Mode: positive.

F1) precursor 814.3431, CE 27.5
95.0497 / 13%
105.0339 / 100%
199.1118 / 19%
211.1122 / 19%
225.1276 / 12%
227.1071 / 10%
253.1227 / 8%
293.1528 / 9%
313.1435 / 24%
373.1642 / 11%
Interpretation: Tentative composition C45H52NO13+. (p = 0.69).
Ranked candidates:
Larotaxel, CC(=O)OC1C(=O)C23CC2CC2OCC2(OC(C)=O)C3C(OC(=O)c2ccccc2)C2(O)CC(OC(=O)C(O)C(NC(=O)OC(C)(C)C)c3ccccc3)C(C)=C1C2(C)C as [M+H-H2O]+, p=24%
CC(=O)OC12COC1CC(OC(=O)OCc1ccccc1)C1(C)C(=O)C(OC(=O)OCc3ccccc3)C3=C(C)CCC(O)(C(OC(=O)c4ccccc4)C21)C3(C)C as [M+NH4]+, p=3%
not listed, p=73%
Peaks:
95.0497 C6H7O+
105.0339 C7H5O+
199.1118 C14H15O+
211.1122 C15H15O+
225.1276 C16H17O+
227.1071 C15H15O2+
253.1227 C17H17O2+
313.1435 C19H21O4+
373.1642 C21H25O6+

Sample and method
Organism listed for the study: Taxus wallichiana var. chinensis
MS platform: Q Exactive
Study: Reference metabolome of Taxus wallichiana var. chinensis, several tissues, redundant spectra removed
